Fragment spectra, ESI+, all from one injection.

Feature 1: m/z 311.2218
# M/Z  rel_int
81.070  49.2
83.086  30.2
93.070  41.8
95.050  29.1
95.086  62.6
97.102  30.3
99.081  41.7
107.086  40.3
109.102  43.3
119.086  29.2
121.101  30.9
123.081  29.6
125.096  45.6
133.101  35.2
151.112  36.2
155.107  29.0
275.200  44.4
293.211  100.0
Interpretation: The ion is C18H31O4+. Estimated probability 1.00. RT = 253 s.
Annotated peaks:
- 81.070: C6H9+
- 83.086: C6H11+
- 93.070: C7H9+
- 95.050: C6H7O+
- 95.086: C7H11+
- 97.102: C7H13+
- 99.081: C6H11O+
- 107.086: C8H11+
- 109.102: C8H13+
- 119.086: C9H11+ loss of C9H20O4
- 121.101: C9H13+ loss of C9H18O4
- 123.081: C8H11O+ loss of C10H20O3
- 125.096: C8H13O+ loss of C10H18O3
- 133.101: C10H13+ loss of C8H18O4
- 151.112: C10H15O+ loss of C8H16O3
- 155.107: C9H15O2+ loss of C9H16O2
- 275.200: C18H27O2+ loss of 2 H2O

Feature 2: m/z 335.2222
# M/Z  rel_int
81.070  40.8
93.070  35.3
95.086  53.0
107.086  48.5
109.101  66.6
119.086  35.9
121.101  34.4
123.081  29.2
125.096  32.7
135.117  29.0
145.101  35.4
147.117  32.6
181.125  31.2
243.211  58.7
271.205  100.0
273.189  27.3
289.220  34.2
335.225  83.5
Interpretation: Low-mass fragments fit 147.117 C11H15+, 145.101 C11H13+, 135.117 C10H15+, 125.096 C8H13O+, 123.081 C8H11O+, 121.101 C9H13+, 119.086 C9H11+, 109.101 C8H13+, 107.086 C8H11+, 95.086 C7H11+, 93.070 C7H9+, 81.070 C6H9+. Formula: undetermined. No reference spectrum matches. RT = 253 s

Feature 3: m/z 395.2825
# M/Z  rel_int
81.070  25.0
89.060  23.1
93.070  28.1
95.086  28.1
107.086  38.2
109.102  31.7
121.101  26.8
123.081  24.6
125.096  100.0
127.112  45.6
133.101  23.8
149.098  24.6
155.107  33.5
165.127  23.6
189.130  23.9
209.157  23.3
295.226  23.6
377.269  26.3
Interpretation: Low-mass fragments fit 165.127 C11H17O+, 155.107 C9H15O2+, 133.101 C10H13+, 127.112 C8H15O+, 125.096 C8H13O+, 123.081 C8H11O+, 121.101 C9H13+, 109.102 C8H13+, 107.086 C8H11+, 95.086 C7H11+, 93.070 C7H9+, 89.060 C4H9O2+, 81.070 C6H9+. Often a marker: 89.060 (polyethylene glycol unit); isomers are possible. Ranked ion formulas (unconfirmed): C20H43O5S+ (score 0.23, explains 69%). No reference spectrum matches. RT = 253 s

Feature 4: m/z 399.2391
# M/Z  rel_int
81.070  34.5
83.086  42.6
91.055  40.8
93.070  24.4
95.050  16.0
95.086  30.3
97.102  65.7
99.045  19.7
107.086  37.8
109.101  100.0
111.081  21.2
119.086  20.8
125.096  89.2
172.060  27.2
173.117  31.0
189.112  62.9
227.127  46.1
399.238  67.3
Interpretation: Ion C21H35O7+, likely [M+H]+ of C21H34O7; structure open. Estimated probability 0.71. RT = 254 s.
Annotated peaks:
- 81.070: C6H9+
- 83.086: C6H11+
- 91.055: C7H7+
- 93.070: C7H9+
- 95.050: C6H7O+
- 95.086: C7H11+
- 97.102: C7H13+
- 99.045: C5H7O2+
- 107.086: C8H11+
- 109.101: C8H13+
- 111.081: C7H11O+
- 119.086: C9H11+
- 125.096: C8H13O+
- 173.117: C9H17O3+
- 189.112: C9H17O4+
- 227.127: C12H19O4+ loss of C9H16O3
- 399.238: C21H35O7+ precursor

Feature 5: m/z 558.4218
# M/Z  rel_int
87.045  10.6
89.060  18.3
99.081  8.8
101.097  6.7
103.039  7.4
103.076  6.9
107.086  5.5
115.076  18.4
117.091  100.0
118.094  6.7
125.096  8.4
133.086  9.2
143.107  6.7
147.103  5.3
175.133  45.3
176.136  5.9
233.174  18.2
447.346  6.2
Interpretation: Tentatively PPG (9), CC(O)COC(C)COC(C)COC(C)COC(C)COC(C)COC(C)COC(C)COC(C)CO (C27H56O10, [M+NH4]+). Estimated probability 0.62. RT = 258 s.
Annotated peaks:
- 87.045: C4H7O2+
- 89.060: C4H9O2+
- 99.081: C6H11O+
- 101.097: C6H13O+
- 103.039: C4H7O3+
- 103.076: C5H11O2+
- 107.086: C8H11+
- 115.076: C6H11O2+
- 117.091: C6H13O2+
- 125.096: C8H13O+
- 133.086: C6H13O3+
- 143.107: C8H15O2+
- 175.133: C9H19O3+
- 233.174: C12H25O4+
Structure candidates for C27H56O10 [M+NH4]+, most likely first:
- PPG (9), CC(O)COC(C)COC(C)COC(C)COC(C)COC(C)COC(C)COC(C)COC(C)CO 0.62
- none of these 0.38

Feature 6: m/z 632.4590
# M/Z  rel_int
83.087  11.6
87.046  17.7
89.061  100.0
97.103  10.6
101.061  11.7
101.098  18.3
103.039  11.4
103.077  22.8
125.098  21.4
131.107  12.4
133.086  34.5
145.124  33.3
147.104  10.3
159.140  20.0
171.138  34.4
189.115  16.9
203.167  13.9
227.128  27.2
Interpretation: Low-mass fragments fit 171.138 C10H19O2+, 133.086 C6H13O3+, 131.107 C7H15O2+, 103.039 C4H7O3+. Often a marker: 133.086 (polyethylene glycol unit); isomers are possible. Formula: undetermined. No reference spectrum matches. RT = 264 s

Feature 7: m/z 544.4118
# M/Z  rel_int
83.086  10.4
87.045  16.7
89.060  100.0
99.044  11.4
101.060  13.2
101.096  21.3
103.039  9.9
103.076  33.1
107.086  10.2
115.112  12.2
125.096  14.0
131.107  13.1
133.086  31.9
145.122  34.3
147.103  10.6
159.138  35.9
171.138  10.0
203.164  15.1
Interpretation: Low-mass fragments fit 171.138 C10H19O2+, 159.138 C9H19O2+, 145.122 C8H17O2+, 133.086 C6H13O3+, 131.107 C7H15O2+, 125.096 C8H13O+, 115.112 C7H15O+, 107.086 C8H11+, 103.076 C5H11O2+, 103.039 C4H7O3+, 101.096 C6H13O+, 101.060 C5H9O2+, 99.044 C5H7O2+, 89.060 C4H9O2+, 87.045 C4H7O2+, 83.086 C6H11+. Often a marker: 133.086 (polyethylene glycol unit), 89.060 (polyethylene glycol unit); isomers are possible. Formula: undetermined. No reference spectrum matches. RT = 265 s

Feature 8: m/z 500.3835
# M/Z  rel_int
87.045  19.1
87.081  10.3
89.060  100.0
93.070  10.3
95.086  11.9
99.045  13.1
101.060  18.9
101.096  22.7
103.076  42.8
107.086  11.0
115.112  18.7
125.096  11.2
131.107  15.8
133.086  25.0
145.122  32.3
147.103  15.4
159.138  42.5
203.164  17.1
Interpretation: Low-mass fragments fit 159.138 C9H19O2+, 145.122 C8H17O2+, 133.086 C6H13O3+, 131.107 C7H15O2+, 125.096 C8H13O+, 115.112 C7H15O+, 107.086 C8H11+, 103.076 C5H11O2+, 101.096 C6H13O+, 101.060 C5H9O2+, 99.045 C5H7O2+, 95.086 C7H11+, 93.070 C7H9+, 89.060 C4H9O2+, 87.081 C5H11O+, 87.045 C4H7O2+. Often a marker: 133.086 (polyethylene glycol unit), 89.060 (polyethylene glycol unit); isomers are possible. Formula: undetermined. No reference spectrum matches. RT = 266 s

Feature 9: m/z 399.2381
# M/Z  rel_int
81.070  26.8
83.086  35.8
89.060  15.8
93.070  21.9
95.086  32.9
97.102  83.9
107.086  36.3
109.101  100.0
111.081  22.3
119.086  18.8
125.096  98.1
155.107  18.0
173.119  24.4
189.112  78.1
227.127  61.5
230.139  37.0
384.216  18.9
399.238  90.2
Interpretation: Ion C21H35O7+, likely [M+H]+ of C21H34O7; structure open. Estimated probability 0.71. RT = 266 s.
Annotated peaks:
- 81.070: C6H9+
- 83.086: C6H11+
- 89.060: C4H9O2+
- 93.070: C7H9+
- 95.086: C7H11+
- 97.102: C7H13+
- 107.086: C8H11+
- 109.101: C8H13+
- 111.081: C7H11O+
- 119.086: C9H11+
- 125.096: C8H13O+
- 155.107: C9H15O2+
- 189.112: C9H17O4+
- 227.127: C12H19O4+ loss of C9H16O3
- 384.216: C20H32O7+•
- 399.238: C21H35O7+ precursor

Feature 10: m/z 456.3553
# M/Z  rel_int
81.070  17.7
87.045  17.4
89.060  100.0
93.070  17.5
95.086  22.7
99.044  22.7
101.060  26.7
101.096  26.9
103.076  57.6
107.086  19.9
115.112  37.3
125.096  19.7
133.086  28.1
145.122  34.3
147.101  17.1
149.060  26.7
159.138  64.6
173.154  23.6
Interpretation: Low-mass fragments fit 173.154 C10H21O2+, 147.101 C7H15O3+, 145.122 C8H17O2+, 133.086 C6H13O3+, 125.096 C8H13O+, 115.112 C7H15O+, 107.086 C8H11+, 103.076 C5H11O2+, 101.096 C6H13O+, 101.060 C5H9O2+, 99.044 C5H7O2+, 95.086 C7H11+, 93.070 C7H9+, 89.060 C4H9O2+, 87.045 C4H7O2+, 81.070 C6H9+. Often a marker: 133.086 (polyethylene glycol unit), 89.060 (polyethylene glycol unit); isomers are possible. Formula: undetermined. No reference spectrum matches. RT = 266 s

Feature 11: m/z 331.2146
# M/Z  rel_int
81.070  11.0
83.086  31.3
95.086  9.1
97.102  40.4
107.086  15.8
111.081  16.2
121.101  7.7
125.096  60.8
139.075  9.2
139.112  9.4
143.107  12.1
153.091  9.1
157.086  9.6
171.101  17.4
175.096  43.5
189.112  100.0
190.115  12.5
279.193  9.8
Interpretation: Low-mass fragments fit 143.107 C8H15O2+, 139.112 C9H15O+, 125.096 C8H13O+, 121.101 C9H13+, 111.081 C7H11O+, 107.086 C8H11+, 97.102 C7H13+, 95.086 C7H11+, 83.086 C6H11+, 81.070 C6H9+. Formula: undetermined. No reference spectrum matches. RT = 268 s

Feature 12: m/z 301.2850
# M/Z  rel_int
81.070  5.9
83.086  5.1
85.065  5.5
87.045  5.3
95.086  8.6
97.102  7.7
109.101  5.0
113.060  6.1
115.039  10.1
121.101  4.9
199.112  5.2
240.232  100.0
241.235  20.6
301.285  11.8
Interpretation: [M+H]+ of C17H36N2O2; probably lauramidopropyl dimethylamine oxide, CCCCCCCCCCCC(=O)NCCC[N+](C)(C)[O-] or a near isomer. Estimated probability 0.70. RT = 271 s.
Annotated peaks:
- 81.070: C6H9+
- 83.086: C6H11+
- 85.065: C5H9O+
- 87.045: C4H7O2+
- 95.086: C7H11+
- 97.102: C7H13+
- 109.101: C8H13+ loss of C9H24N2O2
- 113.060: C6H9O2+ loss of C11H28N2
- 121.101: C9H13+ loss of C8H24N2O2
- 240.232: C15H30NO+ loss of C2H7NO
- 301.285: C17H37N2O2+ precursor
Structure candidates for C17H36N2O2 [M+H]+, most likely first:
- lauramidopropyl dimethylamine oxide, CCCCCCCCCCCC(=O)NCCC[N+](C)(C)[O-] 0.70
- none of these 0.30

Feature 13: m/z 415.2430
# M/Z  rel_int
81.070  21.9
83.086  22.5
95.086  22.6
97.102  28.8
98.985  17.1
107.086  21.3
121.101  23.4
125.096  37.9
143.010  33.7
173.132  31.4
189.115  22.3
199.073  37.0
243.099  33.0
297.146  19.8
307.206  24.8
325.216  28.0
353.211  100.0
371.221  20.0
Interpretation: Low-mass fragments fit 173.132 C13H17+, 125.096 C8H13O+, 121.101 C9H13+, 107.086 C8H11+, 97.102 C7H13+, 95.086 C7H11+, 83.086 C6H11+, 81.070 C6H9+. Formula: undetermined. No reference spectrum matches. RT = 271 s

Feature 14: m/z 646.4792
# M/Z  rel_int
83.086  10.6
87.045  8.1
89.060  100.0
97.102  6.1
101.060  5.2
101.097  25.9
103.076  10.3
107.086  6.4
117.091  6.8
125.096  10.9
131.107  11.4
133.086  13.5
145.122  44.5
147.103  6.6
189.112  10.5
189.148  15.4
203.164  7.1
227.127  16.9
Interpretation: Low-mass fragments fit 145.122 C8H17O2+, 133.086 C6H13O3+, 131.107 C7H15O2+, 125.096 C8H13O+, 117.091 C6H13O2+, 107.086 C8H11+, 103.076 C5H11O2+, 101.097 C6H13O+, 101.060 C5H9O2+, 97.102 C7H13+, 89.060 C4H9O2+, 87.045 C4H7O2+, 83.086 C6H11+. Often a marker: 89.060 (polyethylene glycol unit); isomers are possible. Ranked ion formulas (unconfirmed): C35H69NO7P+ (score 0.38, explains 87%). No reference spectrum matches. RT = 274 s

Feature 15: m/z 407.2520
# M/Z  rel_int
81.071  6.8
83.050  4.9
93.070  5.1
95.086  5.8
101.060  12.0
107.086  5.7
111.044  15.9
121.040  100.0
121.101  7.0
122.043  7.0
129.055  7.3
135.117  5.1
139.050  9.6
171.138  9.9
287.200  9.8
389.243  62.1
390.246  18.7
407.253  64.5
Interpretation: Neutral losses: H2O to 389.243. Low-mass fragments fit 171.138 C10H19O2+, 139.050 C6H7N2O2+, 135.117 C10H15+, 129.055 C6H9O3+, 121.101 C9H13+, 111.044 C6H7O2+, 107.086 C8H11+, 101.060 C5H9O2+, 95.086 C7H11+, 93.070 C7H9+, 81.071 C6H9+. Formula: undetermined. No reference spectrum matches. RT = 274 s

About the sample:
Source given for the study: environmental samples
Acquired on: Q-Exactive
Preparation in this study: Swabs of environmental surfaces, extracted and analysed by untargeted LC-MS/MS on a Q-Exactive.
Material: environmental swab
Setting: human habitat
Title: MS Human Habitat Group 2
Repository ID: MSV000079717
